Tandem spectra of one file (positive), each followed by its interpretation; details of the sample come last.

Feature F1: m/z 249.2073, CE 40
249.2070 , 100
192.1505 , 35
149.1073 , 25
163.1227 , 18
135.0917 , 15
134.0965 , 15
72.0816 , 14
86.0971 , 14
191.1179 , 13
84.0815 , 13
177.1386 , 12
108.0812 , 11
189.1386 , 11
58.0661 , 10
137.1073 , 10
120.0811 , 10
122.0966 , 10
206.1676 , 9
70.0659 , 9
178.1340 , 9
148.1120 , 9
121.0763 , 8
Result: Small ions: 121.0763 C7H9N2+, 108.0812 C7H10N+, 86.0971 C5H12N+, 84.0815 C5H10N+, 72.0816 C4H10N+, 70.0659 C4H8N+, 58.0661 C3H8N+. Possible markers: 86.0971 (leucine or isoleucine immonium), 84.0815 (lysine or pipecolate immonium), 70.0659 (proline immonium). The spectrum may be mixed. RT 195 s.

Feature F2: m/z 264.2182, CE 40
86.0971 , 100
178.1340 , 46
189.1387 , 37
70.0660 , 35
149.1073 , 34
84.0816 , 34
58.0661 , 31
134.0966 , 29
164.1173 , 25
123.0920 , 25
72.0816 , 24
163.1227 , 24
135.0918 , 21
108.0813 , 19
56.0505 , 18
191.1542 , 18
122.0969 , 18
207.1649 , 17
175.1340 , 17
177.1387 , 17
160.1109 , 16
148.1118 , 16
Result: Small ions: 123.0920 C7H11N2+, 86.0971 C5H12N+, 72.0816 C4H10N+, 58.0661 C3H8N+, 56.0505 C3H6N+. Possible markers: 86.0971 (leucine or isoleucine immonium). The spectrum may be mixed. RT 200 s.

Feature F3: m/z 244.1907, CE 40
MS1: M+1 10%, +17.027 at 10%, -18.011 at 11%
144.1020 , 100 [C7H14NO2+]
184.1332 , 70
86.0607 , 50 [C4H8NO+]
166.1227 , 28 [C10H16NO+ (C3H10O2 lost)]
58.0661 , 17 [C3H8N+]
126.0916 , 15 [C7H12NO+]
229.1572 , 13
70.0659 , 12 [C4H8N+]
84.0815 , 10 [C5H10N+]
72.0817 , 10 [C4H10N+]
187.1219 , 9
108.0812 , 8 [C7H10N+]
137.0965 , 7
123.0919 , 7
88.0763 , 7 [C4H10NO+]
201.1387 , 6
172.1124 , 6
100.0761 , 5 [C5H10NO+]
185.1288 , 5
82.0658 , 4 [C5H8N+]
85.0655 , 4 [C5H9O+]
173.1071 , 4
Result: Ion formula probably C13H26NO3+. RT 187 s.

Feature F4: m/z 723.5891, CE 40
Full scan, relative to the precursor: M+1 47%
102.0919 , 100 [C5H12NO+]
723.5890 , 34 [precursor]
340.3211 , 26
283.2630 , 23
84.0815 , 20 [C5H10N+]
81.0706 , 11 [C6H9+]
123.1172 , 10 [C9H15+]
128.1073 , 6 [C7H14NO+]
58.0661 , 5 [C3H8N+]
302.1962 , 4
Result: Ion formula probably C42H79N2O7+. RT 192 s.

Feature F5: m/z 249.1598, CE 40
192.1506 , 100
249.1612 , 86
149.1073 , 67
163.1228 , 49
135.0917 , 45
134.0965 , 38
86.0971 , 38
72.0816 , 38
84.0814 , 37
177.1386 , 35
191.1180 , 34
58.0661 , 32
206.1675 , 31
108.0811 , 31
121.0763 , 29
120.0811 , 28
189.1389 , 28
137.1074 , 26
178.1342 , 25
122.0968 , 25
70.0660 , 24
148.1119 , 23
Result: Small ions: 137.1074 C8H13N2+, 121.0763 C7H9N2+, 108.0811 C7H10N+, 86.0971 C5H12N+, 84.0814 C5H10N+, 72.0816 C4H10N+, 70.0660 C4H8N+, 58.0661 C3H8N+. Possible markers: 86.0971 (leucine or isoleucine immonium), 84.0814 (lysine or pipecolate immonium), 70.0660 (proline immonium). The spectrum may be mixed. RT 193 s.

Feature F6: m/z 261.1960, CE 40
174.1278 , 100 [C12H16N+ (C4H9NO lost)]
159.1043 , 62 [C11H13N+•]
206.1662 , 48
149.1074 , 42 [C9H13N2+]
70.0660 , 38 [C4H8N+]
163.1229 , 36 [C10H15N2+ (C6H10O lost)]
134.0966 , 31
177.1387 , 31 [C11H17N2+ (C5H8O lost)]
135.0918 , 28
148.1119 , 28 [C10H14N+]
84.0815 , 21 [C5H10N+]
108.0812 , 21 [C7H10N+]
206.1157 , 19
86.0971 , 18 [C5H12N+]
189.1386 , 16
160.1120 , 15 [C11H14N+]
137.1075 , 15 [C8H13N2+]
146.0962 , 14 [C10H12N+]
122.0968 , 13
120.0810 , 13
191.1543 , 13 [C12H19N2+ (C4H6O lost)]
234.1836 , 12
Result: Ion formula probably C16H25N2O+. This ion alone may not settle the call. The spectrum may be mixed. RT 196 s.

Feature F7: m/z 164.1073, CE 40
164.1069 , 100 [precursor]
147.0912 , 24
107.0610 , 23
107.0734 , 22 [C7H9N+•]
120.0811 , 19
122.0967 , 13
135.0916 , 12
94.0657 , 11 [C6H8N+ (C4H6O lost)]
135.1006 , 10
56.0505 , 10 [C3H6N+]
121.0888 , 9 [C8H11N+•]
108.0813 , 8 [C7H10N+ (C3H4O lost)]
146.0964 , 8 [C10H12N+ (H2O lost)]
136.1123 , 8 [C9H14N+ (CO lost)]
149.0837 , 7 [C9H11NO+•]
122.0715 , 7
121.0841 , 5
136.0757 , 5 [C8H10NO+ (C2H4 lost)]
106.0657 , 5 [C7H8N+ (C3H6O lost)]
119.0857 , 4 [C9H11+ (CH3NO lost)]
134.0968 , 4
131.0733 , 4 [C9H9N+•]
Result: The ion is C10H14NO+. The spectrum may be mixed. RT 200 s.

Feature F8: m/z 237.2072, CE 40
195.1128 , 100
123.0920 , 44 [C7H11N2+]
111.0557 , 38
70.0659 , 33 [C4H8N+]
94.0657 , 28 [C6H8N+]
177.1386 , 25 [C11H17N2+ (C2H8N2 lost)]
179.1177 , 24
177.1021 , 20
208.1448 , 20
134.0965 , 18
122.0967 , 17
163.0863 , 17
135.0915 , 16
58.0661 , 16 [C3H8N+]
151.0863 , 16
139.0865 , 16
151.1226 , 16
84.0814 , 15 [C5H10N+]
180.0889 , 14
96.0814 , 13 [C6H10N+]
137.1072 , 13 [C8H13N2+]
99.0924 , 13 [C5H11N2+]
Result: Ion formula probably C13H25N4+. This ion alone may not settle the call. The spectrum may be mixed. RT 195 s.

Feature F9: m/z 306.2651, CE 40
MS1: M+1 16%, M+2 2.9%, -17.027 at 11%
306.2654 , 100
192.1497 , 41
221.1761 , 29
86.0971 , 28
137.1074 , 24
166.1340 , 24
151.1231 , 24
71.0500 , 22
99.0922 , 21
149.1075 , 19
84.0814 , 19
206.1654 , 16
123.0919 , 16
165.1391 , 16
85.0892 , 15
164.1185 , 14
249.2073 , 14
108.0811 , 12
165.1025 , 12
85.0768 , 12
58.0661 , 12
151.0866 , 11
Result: Small ions: 166.1340 C9H16N3+, 165.1391 C10H17N2+, 164.1185 C9H14N3+, 151.1231 C9H15N2+, 149.1075 C9H13N2+, 137.1074 C8H13N2+, 123.0919 C7H11N2+, 99.0922 C5H11N2+, 86.0971 C5H12N+, 85.0768 C4H9N2+, 84.0814 C5H10N+, 71.0500 C4H7O+, 58.0661 C3H8N+. Possible markers: 86.0971 (leucine or isoleucine immonium), 84.0814 (lysine or pipecolate immonium). RT 194 s.

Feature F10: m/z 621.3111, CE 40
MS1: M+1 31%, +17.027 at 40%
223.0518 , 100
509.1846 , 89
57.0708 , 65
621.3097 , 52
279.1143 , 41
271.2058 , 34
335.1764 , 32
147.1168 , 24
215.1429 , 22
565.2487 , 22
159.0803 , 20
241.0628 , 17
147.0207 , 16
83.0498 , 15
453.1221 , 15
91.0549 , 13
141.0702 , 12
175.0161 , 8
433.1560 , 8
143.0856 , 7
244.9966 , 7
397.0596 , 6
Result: Mass differences fit C4H8 to 565.2487. Small ions: 141.0702 C11H9+, 91.0549 C7H7+, 83.0498 C5H7O+, 57.0708 C4H9+. RT 187 s.

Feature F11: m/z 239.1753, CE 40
58.0661 , 100 [C3H8N+]
182.1536 , 55
84.0815 , 40 [C5H10N+]
125.0963 , 28 [C8H13O+]
70.0660 , 27 [C4H8N+]
85.0767 , 22 [C4H9N2+]
98.0969 , 18 [C6H12N+]
179.1177 , 18
124.1124 , 14 [C8H14N+]
72.0816 , 14 [C4H10N+]
137.1072 , 14 [C8H13N2+]
139.1119 , 14 [C9H15O+]
164.1432 , 13
56.0505 , 12 [C3H6N+]
122.0968 , 12
99.0922 , 11 [C5H11N2+]
178.1587 , 11
167.1171 , 11
171.1242 , 11
123.0920 , 10 [C7H11N2+]
108.0814 , 10 [C7H10N+]
113.1078 , 10 [C6H13N2+]
Result: Ion formula probably C13H23N2O2+. This ion alone may not settle the call. The spectrum may be mixed. RT 195 s.

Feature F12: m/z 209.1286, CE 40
84.0815 , 100 [C5H10N+]
70.0659 , 83 [C4H8N+]
209.1278 , 77 [precursor]
140.1070 , 60 [C8H14NO+ (C3H3NO lost)]
152.1072 , 58 [C9H14NO+ (C2H3NO lost)]
110.0968 , 51 [C7H12N+ (C4H5NO2 lost)]
58.0661 , 30 [C3H8N+]
108.0812 , 28 [C7H10N+]
122.0968 , 24
98.0969 , 23 [C6H12N+]
151.1227 , 22
124.1123 , 20 [C8H14N+ (C3H3NO2 lost)]
138.0916 , 19 [C8H12NO+ (C3H5NO lost)]
152.1267 , 19
96.0814 , 19 [C6H10N+]
167.1176 , 18
134.0965 , 18
191.1543 , 18
56.0505 , 17 [C3H6N+]
166.1223 , 16
110.0604 , 15 [C6H8NO+ (C5H9NO lost)]
136.1121 , 15 [C9H14N+ (C2H3NO2 lost)]
Result: Ion formula probably C11H17N2O2+. This ion alone may not settle the call. The spectrum may be mixed. RT 184 s.

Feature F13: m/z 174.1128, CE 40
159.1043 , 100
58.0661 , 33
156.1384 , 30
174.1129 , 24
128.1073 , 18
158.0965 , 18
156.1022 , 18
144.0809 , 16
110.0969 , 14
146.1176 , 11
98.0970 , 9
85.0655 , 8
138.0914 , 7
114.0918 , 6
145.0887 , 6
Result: Ion C8H16NO3+, likely [M+H]+ of C8H15NO3; structure open. The spectrum may be mixed. RT 200 s.

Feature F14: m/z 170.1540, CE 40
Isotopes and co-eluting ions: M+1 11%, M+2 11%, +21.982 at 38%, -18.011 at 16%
70.0660 , 100 [C4H8N+]
128.1072 , 49 [C7H14NO+ (C3H6 lost)]
170.1539 , 15 [precursor]
58.0661 , 15 [C3H8N+]
153.1387 , 10
110.0969 , 9 [C7H12N+ (C3H8O lost)]
56.0504 , 6 [C3H6N+]
112.0762 , 6 [C6H10NO+ (C4H10 lost)]
112.1125 , 6 [C7H14N+ (C3H6O lost)]
71.0500 , 6 [C4H7O+ (C6H13N lost)]
113.1078 , 6
98.0970 , 5 [C6H12N+ (C4H8O lost)]
84.0815 , 5 [C5H10N+ (C5H10O lost)]
85.0767 , 5
Result: Ion C10H20NO+, likely [M+H]+ of C10H19NO; structure open. RT 197 s.

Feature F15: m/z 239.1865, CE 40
58.0661 , 100 [C3H8N+]
182.1534 , 54
239.1872 , 46 [precursor]
84.0815 , 36 [C5H10N+]
125.0964 , 28 [C8H13O+]
70.0660 , 23 [C4H8N+]
85.0767 , 23 [C4H9N2+]
179.1177 , 17
98.0970 , 16 [C6H12N+]
139.1118 , 15 [C9H15O+]
72.0815 , 13 [C4H10N+]
137.1072 , 13 [C8H13N2+]
167.1169 , 13
124.1123 , 13 [C8H14N+]
164.1432 , 12
56.0505 , 12 [C3H6N+]
138.1278 , 11 [C9H16N+]
122.0967 , 11
182.1371 , 11
178.1588 , 11
108.0812 , 11 [C7H10N+]
171.1239 , 10
Result: Ion formula probably C12H23N4O+. This ion alone may not settle the call. The spectrum may be mixed. RT 187 s.

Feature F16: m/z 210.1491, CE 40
153.1387 , 100
58.0661 , 46 [C3H8N+]
138.1278 , 40 [C9H16N+ (C3H4O2 lost)]
96.0814 , 36 [C6H10N+]
84.0815 , 25 [C5H10N+]
150.0915 , 22 [C9H12NO+ (C3H8O lost)]
56.0505 , 20 [C3H6N+]
98.0970 , 17 [C6H12N+]
210.1478 , 12 [precursor]
167.1544 , 10
70.0660 , 10 [C4H8N+]
139.1229 , 9
110.0969 , 8 [C7H12N+]
55.0552 , 8 [C4H7+]
81.0580 , 7
126.0917 , 6 [C7H12NO+ (C5H8O lost)]
153.1022 , 6
122.0968 , 6
108.0813 , 6 [C7H10N+]
141.1388 , 6
125.1075 , 6
72.0816 , 5 [C4H10N+]
Result: Ion formula probably C12H20NO2+. The call may need more than this one scan. The spectrum may be mixed. RT 193 s.

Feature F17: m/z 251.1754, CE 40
208.1320 , 100
137.1073 , 63 [C8H13N2+]
108.0814 , 62 [C7H10N+]
84.0815 , 60 [C5H10N+]
70.0660 , 58 [C4H8N+]
194.1295 , 57
122.0968 , 45
58.0661 , 45 [C3H8N+]
123.0921 , 42 [C7H11N2+]
106.0656 , 41 [C7H8N+]
134.0967 , 38
165.1023 , 37 [C9H13N2O+ (C5H10O lost)]
94.0657 , 36 [C6H8N+]
120.0811 , 34
163.1229 , 32 [C10H15N2+ (C4H8O2 lost)]
179.1176 , 32
151.0868 , 31 [C8H11N2O+]
59.0502 , 29 [C3H7O+]
191.1179 , 28
56.0505 , 28 [C3H6N+]
72.0816 , 27 [C4H10N+]
136.1124 , 26 [C9H14N+]
Result: Ion formula probably C14H23N2O2+. The call may need more than this one scan. The spectrum may be mixed. RT 198 s.

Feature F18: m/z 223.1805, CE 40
223.1818 , 100 [precursor]
70.0660 , 92 [C4H8N+]
98.0970 , 77 [C6H12N+]
108.0813 , 53 [C7H10N+]
97.0766 , 47 [C5H9N2+]
58.0661 , 43 [C3H8N+]
96.0814 , 42 [C6H10N+]
177.1386 , 41
148.0758 , 40
126.0916 , 38 [C7H12NO+ (C6H11N lost)]
154.1225 , 37 [C9H16NO+ (C4H7N lost)]
137.1073 , 36 [C8H13N2+ (C5H10O lost)]
84.0815 , 34 [C5H10N+]
179.1270 , 33
166.1223 , 32
98.0606 , 31 [C5H8NO+]
122.0967 , 30
135.0916 , 28
123.0919 , 28 [C7H11N2+]
127.0949 , 27
110.0969 , 26 [C7H12N+]
109.0846 , 25
Result: Ion formula probably C13H23N2O+. This ion alone may not settle the call. The spectrum may be mixed. RT 195 s.

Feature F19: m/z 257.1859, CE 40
257.1859 , 100 [precursor]
84.0814 , 63 [C5H10N+]
58.0660 , 48 [C3H8N+]
96.0451 , 26 [C5H6NO+]
102.0918 , 21 [C5H12NO+]
155.1164 , 17
70.0660 , 17 [C4H8N+]
83.0499 , 15 [C5H7O+]
138.0913 , 14 [C8H12NO+]
239.1975 , 14
99.0921 , 13 [C5H11N2+]
72.0816 , 13 [C4H10N+]
196.1535 , 13
112.0761 , 11 [C6H10NO+]
86.0970 , 11 [C5H12N+]
153.1026 , 11 [C8H13N2O+]
239.1761 , 11 [C13H23N2O2+ (H2O lost)]
200.1431 , 10
56.0505 , 10 [C3H6N+]
197.1291 , 10 [C10H17N2O2+ (C3H8O lost)]
98.0607 , 10 [C5H8NO+]
154.1065 , 9
Result: Ion formula probably C13H25N2O3+. The call may need more than this one scan. The spectrum may be mixed. RT 199 s.

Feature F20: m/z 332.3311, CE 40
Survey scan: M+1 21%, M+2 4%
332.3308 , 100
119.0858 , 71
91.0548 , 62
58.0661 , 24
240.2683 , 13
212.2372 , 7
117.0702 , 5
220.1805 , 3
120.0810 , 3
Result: Candidate ion formulas, none certain: C23H42N+ (61% of fragment height). Assuming C23H42N+: main product ions: 119.0858 C9H11+, 117.0702 C9H9+, 91.0548 C7H7+, 58.0661 C3H8N+. RT 194 s.

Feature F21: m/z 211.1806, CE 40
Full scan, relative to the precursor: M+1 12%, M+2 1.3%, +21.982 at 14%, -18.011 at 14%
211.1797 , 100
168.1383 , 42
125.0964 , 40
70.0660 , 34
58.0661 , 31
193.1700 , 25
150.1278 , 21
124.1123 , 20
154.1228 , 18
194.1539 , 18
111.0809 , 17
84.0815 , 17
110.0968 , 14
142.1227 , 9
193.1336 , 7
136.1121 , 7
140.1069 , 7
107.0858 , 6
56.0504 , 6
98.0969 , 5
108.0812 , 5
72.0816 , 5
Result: Mass differences fit NH3 to 194.1539, H2O to 193.1700. Small ions: 150.1278 C10H16N+, 136.1121 C9H14N+, 124.1123 C8H14N+, 111.0809 C7H11O+, 110.0968 C7H12N+, 108.0812 C7H10N+, 107.0858 C8H11+, 98.0969 C6H12N+, 84.0815 C5H10N+, 72.0816 C4H10N+, 70.0660 C4H8N+, 58.0661 C3H8N+, 56.0504 C3H6N+. Possible markers: 84.0815 (lysine or pipecolate immonium), 70.0660 (proline immonium). RT 189 s.

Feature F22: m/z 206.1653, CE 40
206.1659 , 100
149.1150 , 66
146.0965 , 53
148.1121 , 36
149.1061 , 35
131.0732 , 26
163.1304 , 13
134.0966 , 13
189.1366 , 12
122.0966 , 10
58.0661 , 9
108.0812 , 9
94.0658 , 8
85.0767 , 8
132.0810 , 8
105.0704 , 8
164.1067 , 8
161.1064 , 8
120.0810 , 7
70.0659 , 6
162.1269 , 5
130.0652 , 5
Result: Small ions: 132.0810 C9H10N+, 108.0812 C7H10N+, 105.0704 C8H9+, 94.0658 C6H8N+, 85.0767 C4H9N2+, 70.0659 C4H8N+, 58.0661 C3H8N+. The spectrum may be mixed. RT 194 s.

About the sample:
Species: Mus musculus
Instrument: Thermo Q Exactive Plus Orbitrap
This injection: method: positive ion mode, reversed phase C18; genotype: hepatocyte-specific Fgf21 knockout (Alb-Cre); material: heart; treatment: transverse aortic constriction; time: 8 weeks post-surgery; sample source: Heart
Project: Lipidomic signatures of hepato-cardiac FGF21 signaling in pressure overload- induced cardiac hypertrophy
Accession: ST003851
